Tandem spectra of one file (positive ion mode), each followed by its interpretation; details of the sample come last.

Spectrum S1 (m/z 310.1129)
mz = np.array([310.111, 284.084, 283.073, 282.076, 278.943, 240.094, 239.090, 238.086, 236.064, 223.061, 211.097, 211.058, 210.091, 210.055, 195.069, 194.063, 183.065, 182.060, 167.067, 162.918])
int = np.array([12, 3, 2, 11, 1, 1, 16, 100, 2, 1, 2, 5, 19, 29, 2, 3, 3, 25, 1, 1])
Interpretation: Tentative composition C18H16NO4+. Retention 3.3 min.
Peak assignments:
- 182.060 = C12H8NO+
- 210.055 = C13H8NO2+
- 210.091 = C14H12NO+
- 238.086 = C15H12NO2+
- 282.076 = C16H12NO4+

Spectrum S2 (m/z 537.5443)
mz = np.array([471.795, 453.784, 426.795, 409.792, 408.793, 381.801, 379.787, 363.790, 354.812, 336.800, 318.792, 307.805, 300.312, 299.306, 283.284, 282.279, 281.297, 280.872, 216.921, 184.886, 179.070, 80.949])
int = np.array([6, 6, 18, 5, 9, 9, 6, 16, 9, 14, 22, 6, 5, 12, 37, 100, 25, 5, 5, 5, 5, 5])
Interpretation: Tentatively N-[2-(hexadecanoylamino)ethyl]hexadecanamide, CCCCCCCCCCCCCCCC(=O)NCCNC(=O)CCCCCCCCCCCCCCC or a related isomer (C34H68N2O2, [M+H]+). Likely class: Fatty Acyls. Retention 10.9 min.
Peak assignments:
- 281.297 = C18H37N2+
- 282.279 = C18H36NO+
- 299.306 = C18H39N2O+
Structure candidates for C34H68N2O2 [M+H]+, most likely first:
- N-[2-(hexadecanoylamino)ethyl]hexadecanamide, CCCCCCCCCCCCCCCC(=O)NCCNC(=O)CCCCCCCCCCCCCCC (0.64)
- none of these (0.36)

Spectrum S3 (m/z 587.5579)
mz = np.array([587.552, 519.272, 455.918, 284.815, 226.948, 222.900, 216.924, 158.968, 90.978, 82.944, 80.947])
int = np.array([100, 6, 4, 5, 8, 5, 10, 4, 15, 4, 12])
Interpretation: Reads as inorganic or metal-containing ion. This scan alone may not settle the call. Retention 11.3 min.

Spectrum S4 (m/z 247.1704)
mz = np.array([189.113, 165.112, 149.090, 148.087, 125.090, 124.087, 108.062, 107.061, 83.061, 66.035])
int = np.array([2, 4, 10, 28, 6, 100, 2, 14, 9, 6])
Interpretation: Tentative composition C12H19N6+. Retention 12.8 min.
Peak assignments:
- 66.035 = C4H4N+
- 83.061 = C4H7N2+
- 107.061 = C6H7N2+
- 124.087 = C6H10N3+
- 148.087 = C8H10N3+
- 165.112 = C8H13N4+

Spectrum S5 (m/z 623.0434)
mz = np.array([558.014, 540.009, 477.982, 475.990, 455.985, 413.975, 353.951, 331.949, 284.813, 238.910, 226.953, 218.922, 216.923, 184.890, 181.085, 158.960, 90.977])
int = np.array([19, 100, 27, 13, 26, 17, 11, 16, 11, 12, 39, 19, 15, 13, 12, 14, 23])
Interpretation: Reads as inorganic or metal-containing ion. This scan alone may not settle the call. Retention 11.6 min.

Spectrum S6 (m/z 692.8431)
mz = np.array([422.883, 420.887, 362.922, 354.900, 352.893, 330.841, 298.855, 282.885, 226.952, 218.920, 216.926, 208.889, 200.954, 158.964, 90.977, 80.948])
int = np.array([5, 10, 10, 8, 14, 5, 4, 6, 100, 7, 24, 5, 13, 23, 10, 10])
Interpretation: Reads as inorganic or metal-containing ion. Retention 13.1 min.

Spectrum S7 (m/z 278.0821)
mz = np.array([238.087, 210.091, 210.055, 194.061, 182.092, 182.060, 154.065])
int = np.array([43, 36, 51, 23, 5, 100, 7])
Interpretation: Reads as metal adduct ion. Retention 2.3 min.

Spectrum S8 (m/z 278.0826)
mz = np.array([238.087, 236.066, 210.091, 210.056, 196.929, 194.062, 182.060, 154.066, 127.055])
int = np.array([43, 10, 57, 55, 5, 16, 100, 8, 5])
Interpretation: Reads as metal adduct ion. Retention 2.4 min.

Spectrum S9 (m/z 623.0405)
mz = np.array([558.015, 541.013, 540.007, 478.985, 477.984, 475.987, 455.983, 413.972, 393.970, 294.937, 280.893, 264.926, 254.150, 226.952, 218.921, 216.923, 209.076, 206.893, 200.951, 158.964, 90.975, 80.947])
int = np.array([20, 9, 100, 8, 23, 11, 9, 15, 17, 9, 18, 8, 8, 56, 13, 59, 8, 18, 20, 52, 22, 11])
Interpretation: Reads as inorganic or metal-containing ion. This scan alone may not settle the call. Retention 13.0 min.

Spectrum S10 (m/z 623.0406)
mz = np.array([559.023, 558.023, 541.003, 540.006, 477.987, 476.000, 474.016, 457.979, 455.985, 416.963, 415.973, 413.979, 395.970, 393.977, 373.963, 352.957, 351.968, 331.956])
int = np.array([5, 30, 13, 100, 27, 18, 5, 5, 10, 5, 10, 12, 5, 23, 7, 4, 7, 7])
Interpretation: Reads as inorganic or metal-containing ion. This scan alone may not settle the call. Retention 7.5 min.

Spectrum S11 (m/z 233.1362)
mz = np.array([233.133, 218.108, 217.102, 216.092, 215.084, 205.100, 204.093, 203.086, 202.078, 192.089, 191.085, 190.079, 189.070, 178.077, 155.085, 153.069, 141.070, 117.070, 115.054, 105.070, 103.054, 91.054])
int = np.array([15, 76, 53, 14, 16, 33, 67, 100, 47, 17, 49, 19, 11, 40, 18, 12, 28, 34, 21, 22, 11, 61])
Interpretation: Tentative composition C18H17+. Retention 4.9 min.
Peak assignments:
- 91.054 = C7H7+
- 103.054 = C8H7+
- 105.070 = C8H9+
- 115.054 = C9H7+
- 117.070 = C9H9+
- 141.070 = C11H9+
- 153.069 = C12H9+
- 155.085 = C12H11+
- 189.070 = C15H9+
- 191.085 = C15H11+
- 203.086 = C16H11+
- 205.100 = C16H13+
- 217.102 = C17H13+
- 233.133 = C18H17+ (precursor)

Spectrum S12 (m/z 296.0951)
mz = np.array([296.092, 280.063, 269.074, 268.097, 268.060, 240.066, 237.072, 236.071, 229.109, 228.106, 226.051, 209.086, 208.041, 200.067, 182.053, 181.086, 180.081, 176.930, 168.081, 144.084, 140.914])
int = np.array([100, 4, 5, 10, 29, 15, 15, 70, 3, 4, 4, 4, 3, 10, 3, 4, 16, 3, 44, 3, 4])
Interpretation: Tentative composition C17H14NO4+. Retention 2.9 min.
Peak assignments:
- 168.081 = C12H10N+
- 180.081 = C13H10N+
- 226.051 = C13H8NO3+
- 236.071 = C15H10NO2+
- 240.066 = C14H10NO3+
- 268.060 = C15H10NO4+
- 268.097 = C16H14NO3+
- 296.092 = C17H14NO4+ (precursor)

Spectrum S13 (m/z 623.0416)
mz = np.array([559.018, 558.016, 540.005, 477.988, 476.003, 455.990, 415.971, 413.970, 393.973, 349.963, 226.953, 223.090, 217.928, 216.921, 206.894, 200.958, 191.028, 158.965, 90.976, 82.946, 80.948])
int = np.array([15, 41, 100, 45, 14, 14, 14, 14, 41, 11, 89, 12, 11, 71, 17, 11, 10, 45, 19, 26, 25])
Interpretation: Reads as inorganic or metal-containing ion. This scan alone may not settle the call. Retention 13.0 min.

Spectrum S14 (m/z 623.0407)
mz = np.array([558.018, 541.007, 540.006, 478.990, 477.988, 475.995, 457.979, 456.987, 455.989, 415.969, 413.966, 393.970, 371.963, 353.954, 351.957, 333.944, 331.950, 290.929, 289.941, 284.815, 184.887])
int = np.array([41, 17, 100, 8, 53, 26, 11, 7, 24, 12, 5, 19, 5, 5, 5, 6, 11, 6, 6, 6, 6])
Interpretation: Reads as inorganic or metal-containing ion. This scan alone may not settle the call. Retention 10.0 min.

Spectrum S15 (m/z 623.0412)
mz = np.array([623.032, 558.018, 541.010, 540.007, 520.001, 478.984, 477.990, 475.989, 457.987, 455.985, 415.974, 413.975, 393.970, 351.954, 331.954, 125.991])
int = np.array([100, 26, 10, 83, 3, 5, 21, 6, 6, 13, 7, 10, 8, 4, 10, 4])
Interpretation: Reads as inorganic or metal-containing ion. Retention 2.7 min.

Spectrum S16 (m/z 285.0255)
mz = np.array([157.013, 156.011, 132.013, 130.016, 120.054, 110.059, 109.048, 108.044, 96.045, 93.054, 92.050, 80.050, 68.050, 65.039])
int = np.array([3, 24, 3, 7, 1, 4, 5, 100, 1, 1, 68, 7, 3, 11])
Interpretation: Likely Sulfachloropyridazine, Nc1ccc(S(=O)(=O)Nc2ccc(Cl)nn2)cc1 (C10H9ClN4O2S, [M+H]+). Likely class: Benzene and substituted derivatives. Retention 3.7 min.
Peak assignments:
- 65.039 = C5H5+
- 80.050 = C5H6N+
- 92.050 = C6H6N+ (piece *c1ccc(N)cc1)
- 108.044 = C6H6NO+
- 110.059 = C6H8NO+
- 130.016 = C4H5ClN3+ (piece *Nc1ccc(Cl)nn1)
- 156.011 = C6H6NO2S+ (piece *S(=O)(=O)c1ccc(N)cc1)
Structure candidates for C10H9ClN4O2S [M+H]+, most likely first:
- Sulfachloropyridazine, Nc1ccc(S(=O)(=O)Nc2ccc(Cl)nn2)cc1 (0.82)
- Sulfaclozine, Nc1ccc(S(=O)(=O)Nc2cncc(Cl)n2)cc1 (0.06)
- none of these (0.12)

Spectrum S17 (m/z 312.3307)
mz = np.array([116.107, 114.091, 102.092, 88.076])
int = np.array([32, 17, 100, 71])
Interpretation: C20H42NO+; most likely C20H41NO as [M+H]+. No structure assigned. Retention 9.9 min.
Peak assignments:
- 88.076 = C4H10NO+
- 102.092 = C5H12NO+
- 114.091 = C6H12NO+
- 116.107 = C6H14NO+
Structure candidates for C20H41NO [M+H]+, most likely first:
- 4-hexadecylmorpholine, CCCCCCCCCCCCCCCCN1CCOCC1 (0.08)
- Icosanamide, CCCCCCCCCCCCCCCCCCCC(N)=O (0.04)
- none of these (0.88)

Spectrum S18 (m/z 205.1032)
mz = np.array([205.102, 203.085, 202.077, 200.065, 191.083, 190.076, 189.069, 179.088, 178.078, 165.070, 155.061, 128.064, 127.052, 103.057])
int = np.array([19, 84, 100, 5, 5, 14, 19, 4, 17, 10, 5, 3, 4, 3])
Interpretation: Tentative composition C16H13+. Retention 4.9 min.

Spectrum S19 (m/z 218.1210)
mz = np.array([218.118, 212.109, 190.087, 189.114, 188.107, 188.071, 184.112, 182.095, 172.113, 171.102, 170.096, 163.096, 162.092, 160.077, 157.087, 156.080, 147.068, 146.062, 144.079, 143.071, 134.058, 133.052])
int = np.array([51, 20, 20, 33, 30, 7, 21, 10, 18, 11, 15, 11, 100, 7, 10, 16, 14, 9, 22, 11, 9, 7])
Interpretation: C13H16NO2+; most likely C13H15NO2 as [M+H]+. No structure assigned. This scan alone may not settle the call. Retention 6.0 min.
Peak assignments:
- 134.058 = C8H8NO+
- 144.079 = C10H10N+
- 156.080 = C11H10N+
- 162.092 = C10H12NO+
- 170.096 = C12H12N+
- 172.113 = C12H14N+
- 182.095 = C13H12N+
- 188.071 = C11H10NO2+
- 188.107 = C12H14NO+
- 190.087 = C11H12NO2+
- 218.118 = C13H16NO2+ (precursor)
Structure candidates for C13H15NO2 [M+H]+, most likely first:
- O=Cc1cc2c3c(c1O)CCCN3CCC2 (0.39)
- O=CC1CCN2CCCc3c(O)ccc1c32 (0.04)
- none of these (0.57)

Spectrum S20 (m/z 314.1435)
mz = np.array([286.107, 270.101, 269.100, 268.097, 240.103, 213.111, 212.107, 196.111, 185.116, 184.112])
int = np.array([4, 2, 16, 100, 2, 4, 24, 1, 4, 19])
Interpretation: Likely calcium adduct ion: CaC17H24NO2+. Retention 5.9 min.

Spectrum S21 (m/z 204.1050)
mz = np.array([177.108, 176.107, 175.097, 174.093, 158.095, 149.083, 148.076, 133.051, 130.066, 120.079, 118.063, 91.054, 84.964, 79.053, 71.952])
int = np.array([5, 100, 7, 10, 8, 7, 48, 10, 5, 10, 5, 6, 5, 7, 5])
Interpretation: Tentative composition C12H14NO2+. Retention 2.5 min.
Peak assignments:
- 79.053 = C6H7+
- 91.054 = C7H7+
- 118.063 = C8H8N+
- 120.079 = C8H10N+
- 130.066 = C9H8N+
- 148.076 = C9H10NO+
- 158.095 = C11H12N+
- 176.107 = C11H14NO+
Structure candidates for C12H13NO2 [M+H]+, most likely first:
- 1-ethyl-5-hydroxy-2-methylindole-3-carbaldehyde, CCn1c(C)c(C=O)c2cc(O)ccc21 (0.30)
- none of these (0.70)

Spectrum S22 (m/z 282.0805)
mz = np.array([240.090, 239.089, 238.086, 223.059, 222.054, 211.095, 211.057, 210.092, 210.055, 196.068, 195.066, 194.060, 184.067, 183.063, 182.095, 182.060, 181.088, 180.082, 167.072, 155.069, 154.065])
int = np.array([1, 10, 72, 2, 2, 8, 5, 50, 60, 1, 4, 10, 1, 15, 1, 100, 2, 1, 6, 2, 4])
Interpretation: Tentative composition C16H12NO4+. Retention 2.3 min.
Peak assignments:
- 154.065 = C11H8N+
- 182.060 = C12H8NO+
- 194.060 = C13H8NO+
- 210.055 = C13H8NO2+
- 210.092 = C14H12NO+
- 238.086 = C15H12NO2+

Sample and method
Organism: Homo sapiens
MS platform: maXis
Preparation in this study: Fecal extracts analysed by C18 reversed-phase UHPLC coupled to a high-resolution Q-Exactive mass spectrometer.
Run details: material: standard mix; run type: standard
Data set: IBD Severity Part 2 Human Samples
